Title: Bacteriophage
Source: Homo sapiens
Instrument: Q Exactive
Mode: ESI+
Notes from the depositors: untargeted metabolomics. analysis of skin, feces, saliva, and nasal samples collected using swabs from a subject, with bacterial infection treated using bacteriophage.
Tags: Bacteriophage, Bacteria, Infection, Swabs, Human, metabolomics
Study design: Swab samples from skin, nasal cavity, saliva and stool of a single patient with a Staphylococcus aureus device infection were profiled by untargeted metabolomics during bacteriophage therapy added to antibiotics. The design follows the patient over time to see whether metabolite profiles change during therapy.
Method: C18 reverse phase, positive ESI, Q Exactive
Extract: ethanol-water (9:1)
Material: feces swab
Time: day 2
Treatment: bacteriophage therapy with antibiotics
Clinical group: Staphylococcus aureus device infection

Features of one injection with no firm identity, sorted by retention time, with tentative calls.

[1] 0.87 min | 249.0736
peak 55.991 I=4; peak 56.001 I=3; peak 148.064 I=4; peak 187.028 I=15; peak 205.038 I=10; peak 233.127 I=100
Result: Best ion formula, uncertain: C11H14NaO5+. This ion alone may not settle the call. Much of the strong signal is not assigned to this ion.

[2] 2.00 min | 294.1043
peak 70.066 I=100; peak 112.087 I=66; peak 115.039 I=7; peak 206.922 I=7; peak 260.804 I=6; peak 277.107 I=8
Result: Small ions: 115.039 C5H7O3+, 112.087 C5H10N3+, 70.066 C4H8N+.

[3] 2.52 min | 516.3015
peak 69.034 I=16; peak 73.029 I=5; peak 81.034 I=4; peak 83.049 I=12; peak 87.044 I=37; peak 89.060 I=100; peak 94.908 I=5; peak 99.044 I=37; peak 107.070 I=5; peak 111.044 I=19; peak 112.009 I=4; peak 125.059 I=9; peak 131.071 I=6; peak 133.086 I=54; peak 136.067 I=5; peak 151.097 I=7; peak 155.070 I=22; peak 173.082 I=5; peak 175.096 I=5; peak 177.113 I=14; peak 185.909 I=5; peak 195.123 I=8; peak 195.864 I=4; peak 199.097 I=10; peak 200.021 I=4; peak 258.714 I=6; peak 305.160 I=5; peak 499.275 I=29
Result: Best ion formula, uncertain: C22H46NO12+. Confidence 0.69.
Peak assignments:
- 499.275 = C22H43O12+
- 199.097 = C10H15O4+
- 195.123 = C8H19O5+
- 177.113 = C8H17O4+
- 175.096 = C8H15O4+
- 155.070 = C8H11O3+
- 151.097 = C6H15O4+
- 133.086 = C6H13O3+
- 131.071 = C6H11O3+
- 125.059 = C7H9O2+
- 111.044 = C6H7O2+
- 107.070 = C4H11O3+
- 99.044 = C5H7O2+
- 89.060 = C4H9O2+
- 87.044 = C4H7O2+
- 83.049 = C5H7O+
- 73.029 = C3H5O2+
- 69.034 = C4H5O+
Possible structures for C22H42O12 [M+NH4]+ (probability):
- OCCOCCOCCOCCOC1COC2C(OCCOCCOCCOCCO)COC12 (0.28)
- O=C(CCCCC(=O)OCCOCCOCCOCCO)OCCOCCOCCOCCO (0.06)
- OCCOCCOCCOCCOCCOC1COC2C(OCCOCCOCCO)COC12 (in silico) (0.03)
- something else (0.63)

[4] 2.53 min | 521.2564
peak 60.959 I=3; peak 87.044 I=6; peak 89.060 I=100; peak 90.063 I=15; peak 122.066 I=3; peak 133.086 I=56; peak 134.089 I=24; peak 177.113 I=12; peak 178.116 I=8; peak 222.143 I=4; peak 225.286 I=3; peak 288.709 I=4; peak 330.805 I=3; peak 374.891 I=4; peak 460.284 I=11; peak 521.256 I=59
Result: Small ions: 133.086 C6H13O3+, 89.060 C4H9O2+, 87.044 C4H7O2+.

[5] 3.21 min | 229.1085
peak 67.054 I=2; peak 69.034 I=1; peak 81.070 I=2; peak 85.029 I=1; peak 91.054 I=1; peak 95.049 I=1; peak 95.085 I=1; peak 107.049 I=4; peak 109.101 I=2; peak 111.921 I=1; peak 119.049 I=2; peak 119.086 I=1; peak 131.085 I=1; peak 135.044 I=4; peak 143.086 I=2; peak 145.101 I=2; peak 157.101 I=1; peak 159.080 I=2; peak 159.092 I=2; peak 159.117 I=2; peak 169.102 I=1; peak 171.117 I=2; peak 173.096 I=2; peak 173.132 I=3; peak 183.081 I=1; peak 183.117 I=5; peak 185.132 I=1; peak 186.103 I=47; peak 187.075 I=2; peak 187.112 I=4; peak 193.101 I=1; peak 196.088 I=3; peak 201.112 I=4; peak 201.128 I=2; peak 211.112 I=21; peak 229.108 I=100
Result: Best ion formula, uncertain: C12H13N4O+. The call may need more than this one scan. Confidence 0.79.
Peak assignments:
- 229.108 = C12H13N4O+ (precursor)
- 186.103 = C11H12N3+
- 119.049 = C8H7O+
- 107.049 = C7H7O+

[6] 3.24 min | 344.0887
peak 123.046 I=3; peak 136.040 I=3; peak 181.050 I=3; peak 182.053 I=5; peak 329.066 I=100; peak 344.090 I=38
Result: Candidate ion formulas, none certain: C11H19N3NaO6S+, score 0.16.

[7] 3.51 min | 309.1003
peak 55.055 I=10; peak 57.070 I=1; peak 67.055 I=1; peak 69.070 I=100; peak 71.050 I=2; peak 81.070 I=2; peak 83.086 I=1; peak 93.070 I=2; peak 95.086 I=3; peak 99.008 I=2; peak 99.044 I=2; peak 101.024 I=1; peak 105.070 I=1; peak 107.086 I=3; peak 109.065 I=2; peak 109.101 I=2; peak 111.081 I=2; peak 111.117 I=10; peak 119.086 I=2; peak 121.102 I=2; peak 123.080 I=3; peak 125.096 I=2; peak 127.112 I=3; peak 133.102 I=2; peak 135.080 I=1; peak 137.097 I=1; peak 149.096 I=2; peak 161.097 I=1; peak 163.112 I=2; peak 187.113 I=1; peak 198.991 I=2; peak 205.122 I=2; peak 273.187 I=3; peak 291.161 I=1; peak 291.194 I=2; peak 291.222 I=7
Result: Candidate ion formulas, none certain: C12H21O7S+, score 0.71. If right, neutral C12H20O7S, [M+H]+. If C12H21O7S+: fragments: 111.117 C8H15+, 69.070 C5H9+, 55.055 C4H7+.

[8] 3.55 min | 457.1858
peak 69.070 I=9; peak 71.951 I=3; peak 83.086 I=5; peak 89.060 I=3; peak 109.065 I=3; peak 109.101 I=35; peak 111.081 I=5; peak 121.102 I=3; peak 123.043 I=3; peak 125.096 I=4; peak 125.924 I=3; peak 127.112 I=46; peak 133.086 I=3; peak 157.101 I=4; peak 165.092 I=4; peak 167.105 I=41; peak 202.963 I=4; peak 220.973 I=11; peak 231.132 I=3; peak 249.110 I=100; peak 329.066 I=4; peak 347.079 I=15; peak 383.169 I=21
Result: Small ions: 127.112 C8H15O+, 109.101 C8H13+, 69.070 C5H9+.

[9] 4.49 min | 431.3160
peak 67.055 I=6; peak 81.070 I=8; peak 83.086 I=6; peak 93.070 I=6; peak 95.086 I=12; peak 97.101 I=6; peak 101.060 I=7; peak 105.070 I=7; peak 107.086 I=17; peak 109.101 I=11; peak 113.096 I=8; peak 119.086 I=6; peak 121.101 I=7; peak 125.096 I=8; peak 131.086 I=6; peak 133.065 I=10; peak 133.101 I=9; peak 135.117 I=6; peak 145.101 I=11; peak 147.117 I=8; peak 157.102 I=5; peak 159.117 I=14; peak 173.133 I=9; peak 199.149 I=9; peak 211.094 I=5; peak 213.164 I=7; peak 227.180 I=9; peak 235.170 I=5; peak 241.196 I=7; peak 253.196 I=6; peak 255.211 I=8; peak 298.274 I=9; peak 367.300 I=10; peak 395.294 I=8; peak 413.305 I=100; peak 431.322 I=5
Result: [M+H-2H2O]+ of C27H46O6; probably CC(CCCC(CO)C(=O)O)C1CCC2C3C(O)CC4CC(O)CCC4(C)C3CC(O)C12C or a near isomer. Confidence 0.87.
Peak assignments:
- 413.305 = C27H41O3+
- 395.294 = C27H39O2+
- 367.300 = C26H39O+
- 255.211 = C19H27+
- 253.196 = C19H25+
- 241.196 = C18H25+
- 235.170 = C15H23O2+
- 227.180 = C17H23+
- 213.164 = C16H21+
- 199.149 = C15H19+
- 173.133 = C13H17+
- 159.117 = C12H15+
- 157.102 = C12H13+
- 147.117 = C11H15+
- 145.101 = C11H13+
- 135.117 = C10H15+
- 133.101 = C10H13+
- 133.065 = C9H9O+
- 131.086 = C10H11+
- 125.096 = C8H13O+
- 121.101 = C9H13+
- 119.086 = C9H11+
- 113.096 = C7H13O+
- 109.101 = C8H13+
- 107.086 = C8H11+
- 105.070 = C8H9+
- 101.060 = C5H9O2+
- 97.101 = C7H13+
- 95.086 = C7H11+
- 93.070 = C7H9+
- 83.086 = C6H11+
- 81.070 = C6H9+
- 67.055 = C5H7+
Possible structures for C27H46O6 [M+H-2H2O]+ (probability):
- CC(CCCC(CO)C(=O)O)C1CCC2C3C(O)CC4CC(O)CCC4(C)C3CC(O)C12C (0.31)
- CC(CCC(O)C(C)C(=O)O)C1CCC2C3C(O)CC4CC(O)CCC4(C)C3CC(O)C12C (0.07)
- CC(CC(O)CC(C)C1CCC2C3C(O)CC4CC(O)CCC4(C)C3CC(O)C12C)C(=O)O (0.04)
- something else (0.58)

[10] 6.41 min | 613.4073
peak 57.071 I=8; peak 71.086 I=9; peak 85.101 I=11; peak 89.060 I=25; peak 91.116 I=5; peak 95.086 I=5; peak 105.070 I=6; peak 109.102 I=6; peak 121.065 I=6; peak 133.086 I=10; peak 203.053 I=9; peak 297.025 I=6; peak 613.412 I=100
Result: Candidate ion formulas, none certain: C32H57N2O9+, score 0.28; C35H58NaO7+, score 0.20. Small ions: 133.086 C6H13O3+, 121.065 C8H9O+, 109.102 C8H13+, 105.070 C8H9+, 95.086 C7H11+, 89.060 C4H9O2+, 85.101 C6H13+, 71.086 C5H11+, 57.071 C4H9+.

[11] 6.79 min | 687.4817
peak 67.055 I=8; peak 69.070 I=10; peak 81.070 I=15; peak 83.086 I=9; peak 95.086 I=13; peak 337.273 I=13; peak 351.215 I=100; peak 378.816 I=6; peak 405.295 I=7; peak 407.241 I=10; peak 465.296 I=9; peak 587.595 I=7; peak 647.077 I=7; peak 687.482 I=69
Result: Small ions: 95.086 C7H11+, 83.086 C6H11+, 81.070 C6H9+, 69.070 C5H9+, 67.055 C5H7+.

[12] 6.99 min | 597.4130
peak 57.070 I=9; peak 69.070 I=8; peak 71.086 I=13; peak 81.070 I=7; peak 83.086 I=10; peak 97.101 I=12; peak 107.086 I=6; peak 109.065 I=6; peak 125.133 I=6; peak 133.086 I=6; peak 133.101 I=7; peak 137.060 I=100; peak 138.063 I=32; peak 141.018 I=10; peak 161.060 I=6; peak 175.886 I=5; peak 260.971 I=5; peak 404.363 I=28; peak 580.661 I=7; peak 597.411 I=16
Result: Small ions: 141.018 C6H5O4+, 133.101 C10H13+, 125.133 C9H17+, 109.065 C7H9O+, 107.086 C8H11+, 97.101 C7H13+, 83.086 C6H11+, 81.070 C6H9+, 71.086 C5H11+, 69.070 C5H9+, 57.070 C4H9+.

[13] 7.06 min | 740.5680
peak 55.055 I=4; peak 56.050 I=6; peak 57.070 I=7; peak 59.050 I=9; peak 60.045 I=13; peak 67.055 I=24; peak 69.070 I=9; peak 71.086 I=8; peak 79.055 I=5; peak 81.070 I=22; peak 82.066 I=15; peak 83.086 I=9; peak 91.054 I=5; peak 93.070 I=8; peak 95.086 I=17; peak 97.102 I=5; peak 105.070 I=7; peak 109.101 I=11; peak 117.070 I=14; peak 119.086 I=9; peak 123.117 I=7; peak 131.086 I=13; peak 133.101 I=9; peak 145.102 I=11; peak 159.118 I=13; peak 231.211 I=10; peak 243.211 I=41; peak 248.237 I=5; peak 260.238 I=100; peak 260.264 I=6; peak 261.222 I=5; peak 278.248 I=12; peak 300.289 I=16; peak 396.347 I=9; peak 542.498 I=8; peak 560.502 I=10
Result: A weak lead: HexCer 36:3;O3, C42H77NO9, [M+H]+. Confidence 0.70.
Peak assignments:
- 396.347 = C24H46NO3+
- 278.248 = C18H32NO+
- 261.222 = C18H29O+
- 260.238 = C18H30N+
- 243.211 = C18H27+
- 231.211 = C17H27+
- 159.118 = C12H15+
- 145.102 = C11H13+
- 133.101 = C10H13+
- 131.086 = C10H11+
- 123.117 = C9H15+
- 119.086 = C9H11+
- 117.070 = C9H9+
- 109.101 = C8H13+
- 105.070 = C8H9+
- 97.102 = C7H13+
- 95.086 = C7H11+
- 93.070 = C7H9+
- 91.054 = C7H7+
- 83.086 = C6H11+
- 82.066 = C5H8N+
- 81.070 = C6H9+
- 79.055 = C6H7+
- 71.086 = C5H11+
- 69.070 = C5H9+
- 67.055 = C5H7+
- 60.045 = C2H6NO+
- 59.050 = C3H7O+
- 57.070 = C4H9+
- 56.050 = C3H6N+
- 55.055 = C4H7+

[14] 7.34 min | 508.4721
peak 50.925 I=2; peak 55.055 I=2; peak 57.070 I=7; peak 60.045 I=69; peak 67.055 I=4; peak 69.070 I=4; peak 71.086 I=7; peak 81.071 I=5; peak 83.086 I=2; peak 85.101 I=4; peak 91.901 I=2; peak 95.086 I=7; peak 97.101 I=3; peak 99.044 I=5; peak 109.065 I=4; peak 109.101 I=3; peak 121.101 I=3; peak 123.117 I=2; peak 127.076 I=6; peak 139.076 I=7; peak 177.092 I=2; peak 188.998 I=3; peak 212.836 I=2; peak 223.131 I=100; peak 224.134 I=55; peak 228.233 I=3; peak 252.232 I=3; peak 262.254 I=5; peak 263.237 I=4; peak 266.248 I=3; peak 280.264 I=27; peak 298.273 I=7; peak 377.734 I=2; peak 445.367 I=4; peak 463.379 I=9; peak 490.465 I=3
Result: Small ions: 127.076 C7H11O2+, 95.086 C7H11+, 81.071 C6H9+, 71.086 C5H11+, 60.045 C2H6NO+, 57.070 C4H9+.

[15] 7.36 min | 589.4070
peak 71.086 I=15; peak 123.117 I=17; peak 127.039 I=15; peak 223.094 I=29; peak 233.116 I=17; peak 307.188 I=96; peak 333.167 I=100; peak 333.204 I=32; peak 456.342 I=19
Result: Small ions: 123.117 C9H15+, 71.086 C5H11+.

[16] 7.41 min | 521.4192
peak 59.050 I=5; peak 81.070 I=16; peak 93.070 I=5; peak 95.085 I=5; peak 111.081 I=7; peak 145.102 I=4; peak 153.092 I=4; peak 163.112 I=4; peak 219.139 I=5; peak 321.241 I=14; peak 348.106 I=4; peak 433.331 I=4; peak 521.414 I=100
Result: Small ions: 163.112 C11H15O+, 153.092 C9H13O2+, 111.081 C7H11O+, 95.085 C7H11+, 93.070 C7H9+, 81.070 C6H9+, 59.050 C3H7O+.
